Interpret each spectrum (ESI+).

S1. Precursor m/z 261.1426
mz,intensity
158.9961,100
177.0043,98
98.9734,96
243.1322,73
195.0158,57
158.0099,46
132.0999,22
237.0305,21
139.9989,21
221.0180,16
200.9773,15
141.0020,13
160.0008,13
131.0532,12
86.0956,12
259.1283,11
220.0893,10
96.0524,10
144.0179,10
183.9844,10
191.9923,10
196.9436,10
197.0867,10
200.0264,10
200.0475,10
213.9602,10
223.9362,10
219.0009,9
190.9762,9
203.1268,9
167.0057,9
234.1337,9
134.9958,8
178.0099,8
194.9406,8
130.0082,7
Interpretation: Ion formula C11H21N2O5+; adduct and structure open. This scan alone may not settle the call. Much of the strong signal is not assigned to this ion. RT = 109 s

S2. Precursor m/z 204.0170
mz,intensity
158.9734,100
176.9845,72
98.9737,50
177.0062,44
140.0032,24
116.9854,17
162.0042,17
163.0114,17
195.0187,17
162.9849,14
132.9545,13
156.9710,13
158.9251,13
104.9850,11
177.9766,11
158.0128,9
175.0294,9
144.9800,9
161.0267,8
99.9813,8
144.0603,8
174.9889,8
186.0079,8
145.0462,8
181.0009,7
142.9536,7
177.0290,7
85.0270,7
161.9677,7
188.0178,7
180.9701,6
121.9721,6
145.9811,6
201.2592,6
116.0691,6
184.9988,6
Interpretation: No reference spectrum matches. Formula: undetermined. Neutral losses: HCN to 177.0062. RT = 105 s

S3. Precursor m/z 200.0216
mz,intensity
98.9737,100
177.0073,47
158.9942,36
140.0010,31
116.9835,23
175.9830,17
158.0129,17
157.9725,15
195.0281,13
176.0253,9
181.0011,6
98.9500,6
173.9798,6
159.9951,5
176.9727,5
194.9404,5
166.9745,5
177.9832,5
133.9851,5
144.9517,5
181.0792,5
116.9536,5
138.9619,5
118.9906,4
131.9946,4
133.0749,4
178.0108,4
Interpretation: Likely calcium adduct ion: CaC6H10NO4+. Estimated probability 0.96. RT = 113 s

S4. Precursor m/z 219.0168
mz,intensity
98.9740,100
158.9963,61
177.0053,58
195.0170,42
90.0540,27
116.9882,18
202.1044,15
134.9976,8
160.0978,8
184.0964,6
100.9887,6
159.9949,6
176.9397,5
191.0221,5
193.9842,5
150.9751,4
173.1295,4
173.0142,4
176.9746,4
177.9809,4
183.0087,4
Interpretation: Reads as metal adduct ion. Estimated probability 0.79. RT = 114 s

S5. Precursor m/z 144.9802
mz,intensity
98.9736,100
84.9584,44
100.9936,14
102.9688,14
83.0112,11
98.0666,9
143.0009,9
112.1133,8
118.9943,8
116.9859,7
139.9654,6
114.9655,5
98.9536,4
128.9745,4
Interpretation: Reads as inorganic or metal-containing ion. Estimated probability 0.80. RT = 106 s

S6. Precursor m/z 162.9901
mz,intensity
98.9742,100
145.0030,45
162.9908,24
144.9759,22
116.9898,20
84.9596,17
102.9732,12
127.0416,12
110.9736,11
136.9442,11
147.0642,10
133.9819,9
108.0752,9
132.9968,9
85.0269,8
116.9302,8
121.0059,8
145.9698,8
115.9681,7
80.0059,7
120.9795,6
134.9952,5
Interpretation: Reads as inorganic or metal-containing ion. Estimated probability 0.80. RT = 90 s

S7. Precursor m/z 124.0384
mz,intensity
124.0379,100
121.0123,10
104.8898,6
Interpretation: Best ion formula, uncertain: C6H6NO2+. This scan alone may not settle the call. RT = 106 s

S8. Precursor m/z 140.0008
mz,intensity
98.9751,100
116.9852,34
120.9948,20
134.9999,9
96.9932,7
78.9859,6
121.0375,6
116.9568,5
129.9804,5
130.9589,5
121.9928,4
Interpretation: Reads as inorganic or metal-containing ion. Estimated probability 0.80. RT = 111 s

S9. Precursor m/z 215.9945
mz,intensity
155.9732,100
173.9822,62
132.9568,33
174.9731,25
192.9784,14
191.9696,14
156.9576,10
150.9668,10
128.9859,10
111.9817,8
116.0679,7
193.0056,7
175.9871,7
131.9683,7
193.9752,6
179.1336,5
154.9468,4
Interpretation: Reads as inorganic or metal-containing ion. Estimated probability 0.80. RT = 109 s

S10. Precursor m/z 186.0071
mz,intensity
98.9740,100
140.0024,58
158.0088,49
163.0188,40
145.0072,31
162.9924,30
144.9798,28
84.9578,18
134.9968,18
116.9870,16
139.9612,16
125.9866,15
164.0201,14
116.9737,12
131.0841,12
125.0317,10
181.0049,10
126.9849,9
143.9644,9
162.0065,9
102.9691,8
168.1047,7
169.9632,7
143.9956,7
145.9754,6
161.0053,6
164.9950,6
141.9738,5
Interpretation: Likely calcium adduct ion: CaC6H7N2ONa+. This scan alone may not settle the call. Estimated probability 0.89. RT = 97 s

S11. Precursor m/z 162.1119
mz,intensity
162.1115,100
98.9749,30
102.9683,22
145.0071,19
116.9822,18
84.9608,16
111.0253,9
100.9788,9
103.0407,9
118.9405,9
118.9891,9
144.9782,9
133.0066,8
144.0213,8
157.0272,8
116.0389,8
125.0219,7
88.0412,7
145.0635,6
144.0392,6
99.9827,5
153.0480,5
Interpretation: Reads as inorganic or metal-containing ion. This scan alone may not settle the call. Estimated probability 0.78. RT = 103 s

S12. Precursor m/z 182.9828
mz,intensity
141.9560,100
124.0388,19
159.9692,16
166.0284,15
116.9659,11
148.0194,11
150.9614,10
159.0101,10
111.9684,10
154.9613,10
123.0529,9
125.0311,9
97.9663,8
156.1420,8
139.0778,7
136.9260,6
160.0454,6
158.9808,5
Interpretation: Reads as inorganic or metal-containing ion. This scan alone may not settle the call. Estimated probability 0.67. RT = 113 s

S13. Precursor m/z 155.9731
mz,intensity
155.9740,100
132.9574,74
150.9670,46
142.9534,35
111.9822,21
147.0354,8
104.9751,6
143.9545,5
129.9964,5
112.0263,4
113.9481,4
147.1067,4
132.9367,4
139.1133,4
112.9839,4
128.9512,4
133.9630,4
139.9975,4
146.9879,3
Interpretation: Reads as inorganic or metal-containing ion. Estimated probability 0.80. RT = 114 s

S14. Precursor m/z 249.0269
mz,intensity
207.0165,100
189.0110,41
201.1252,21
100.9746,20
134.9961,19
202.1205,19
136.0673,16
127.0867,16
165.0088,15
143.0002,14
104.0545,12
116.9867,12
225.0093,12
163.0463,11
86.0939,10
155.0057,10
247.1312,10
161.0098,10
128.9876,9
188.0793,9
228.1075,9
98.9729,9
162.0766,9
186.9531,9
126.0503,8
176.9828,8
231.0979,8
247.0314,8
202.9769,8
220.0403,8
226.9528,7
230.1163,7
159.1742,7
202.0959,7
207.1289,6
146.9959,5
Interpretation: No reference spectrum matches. Formula: undetermined. Neutral losses: C2H2O to 207.0165. RT = 102 s

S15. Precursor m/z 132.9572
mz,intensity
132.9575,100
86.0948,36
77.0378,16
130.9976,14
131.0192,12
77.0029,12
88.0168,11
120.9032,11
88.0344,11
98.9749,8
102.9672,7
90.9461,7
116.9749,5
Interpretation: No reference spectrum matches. Formula: undetermined. Neutral losses: C2H2O to 90.9461. RT = 94 s

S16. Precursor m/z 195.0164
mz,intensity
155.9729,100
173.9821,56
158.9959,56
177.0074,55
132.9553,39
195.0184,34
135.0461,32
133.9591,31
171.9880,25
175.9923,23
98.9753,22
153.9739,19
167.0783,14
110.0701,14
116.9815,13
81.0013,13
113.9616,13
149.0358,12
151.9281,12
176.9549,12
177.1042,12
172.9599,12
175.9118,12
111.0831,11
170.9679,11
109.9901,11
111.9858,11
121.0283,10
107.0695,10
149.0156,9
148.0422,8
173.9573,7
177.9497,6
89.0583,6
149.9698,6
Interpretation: Reads as inorganic or metal-containing ion. This scan alone may not settle the call. Estimated probability 0.74. RT = 96 s

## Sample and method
Organism: Mus musculus
Instrument: maXis
Dataset: CalTech murine model autism study
Keywords: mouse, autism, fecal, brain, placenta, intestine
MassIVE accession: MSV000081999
